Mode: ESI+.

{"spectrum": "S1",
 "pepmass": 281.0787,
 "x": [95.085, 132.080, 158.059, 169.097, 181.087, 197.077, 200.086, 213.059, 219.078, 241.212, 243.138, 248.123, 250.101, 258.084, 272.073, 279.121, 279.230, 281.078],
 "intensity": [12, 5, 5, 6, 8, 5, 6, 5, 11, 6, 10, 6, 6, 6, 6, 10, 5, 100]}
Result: Best ion formula, uncertain: C15H14NaO4+. This scan alone may not settle the call. RT = 415 s

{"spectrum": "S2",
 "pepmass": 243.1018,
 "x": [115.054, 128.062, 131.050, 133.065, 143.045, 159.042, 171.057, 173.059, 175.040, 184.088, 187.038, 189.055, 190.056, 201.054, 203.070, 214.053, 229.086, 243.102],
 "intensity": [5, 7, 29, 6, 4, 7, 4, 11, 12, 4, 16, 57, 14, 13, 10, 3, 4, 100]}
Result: Composition C15H15O3+; not identified further. This scan alone may not settle the call. RT = 416 s

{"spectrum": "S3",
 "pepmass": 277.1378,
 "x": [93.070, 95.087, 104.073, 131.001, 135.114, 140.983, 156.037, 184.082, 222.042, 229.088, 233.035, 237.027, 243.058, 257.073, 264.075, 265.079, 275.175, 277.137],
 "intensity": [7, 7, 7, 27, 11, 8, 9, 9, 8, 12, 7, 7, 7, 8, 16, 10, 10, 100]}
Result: No annotation. RT = 417 s

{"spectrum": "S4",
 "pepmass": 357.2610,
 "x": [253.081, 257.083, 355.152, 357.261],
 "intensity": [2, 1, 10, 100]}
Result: Best ion formula, uncertain: C18H38NaO5+. Another ion of the same compound would help confirm this. RT = 418 s

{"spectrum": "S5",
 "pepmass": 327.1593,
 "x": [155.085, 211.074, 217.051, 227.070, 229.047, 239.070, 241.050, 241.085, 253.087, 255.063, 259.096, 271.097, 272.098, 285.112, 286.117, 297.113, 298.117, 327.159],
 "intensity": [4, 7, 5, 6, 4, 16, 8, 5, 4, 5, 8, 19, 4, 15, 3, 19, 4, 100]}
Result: Assigned ions: 285.112 C17H17O4+, 271.097 C16H15O4+, 259.096 C15H15O4+, 239.070 C15H11O3+. C20H23O4+; most likely C20H22O4 as [M+H]+. No structure assigned. RT = 421 s.
Possible structures for C20H22O4 [M+H]+ (probability): Dentatin, C=CC(C)(C)c1c2c(c(OC)c3ccc(=O)oc13)C=CC(C)(C)O2 29%; C=CC(C)(C)c1c(OC)c2c(c3ccc(=O)oc13)OC(C)(C)C=C2 17%; other 54%

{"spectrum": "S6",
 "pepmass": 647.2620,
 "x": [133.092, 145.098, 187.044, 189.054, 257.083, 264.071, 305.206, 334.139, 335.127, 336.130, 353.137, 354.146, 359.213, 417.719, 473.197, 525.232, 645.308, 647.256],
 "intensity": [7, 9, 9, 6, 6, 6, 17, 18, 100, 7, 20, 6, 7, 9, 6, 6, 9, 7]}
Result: Main product ions: 353.137 C21H21O5+, 335.127 C21H19O4+, 189.054 C11H9O3+, 187.044 C4H11O8+. Best ion formula, uncertain: C38H40NaO8+. RT = 421 s

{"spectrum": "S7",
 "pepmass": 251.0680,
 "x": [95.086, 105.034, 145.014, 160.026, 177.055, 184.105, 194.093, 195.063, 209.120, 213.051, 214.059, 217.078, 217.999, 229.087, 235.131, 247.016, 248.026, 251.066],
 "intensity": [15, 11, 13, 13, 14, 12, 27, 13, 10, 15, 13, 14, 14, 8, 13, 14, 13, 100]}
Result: Composition C14H12NaO3+; not identified further. Another ion of the same compound would help confirm this. RT = 422 s

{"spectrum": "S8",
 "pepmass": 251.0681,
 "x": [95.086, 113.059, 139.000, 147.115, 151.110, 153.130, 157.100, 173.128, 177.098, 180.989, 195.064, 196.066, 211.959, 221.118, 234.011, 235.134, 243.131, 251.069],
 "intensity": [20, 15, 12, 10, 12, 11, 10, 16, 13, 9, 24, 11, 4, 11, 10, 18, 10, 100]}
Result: Unknown. RT = 423 s

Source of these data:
Species: Citrus sinensis
MS platform: maXis 4G
Preparation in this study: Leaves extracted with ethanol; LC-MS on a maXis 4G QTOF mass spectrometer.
This injection: extract: ethanol; method: maXis 4G LC-MS; material: leaf
Project: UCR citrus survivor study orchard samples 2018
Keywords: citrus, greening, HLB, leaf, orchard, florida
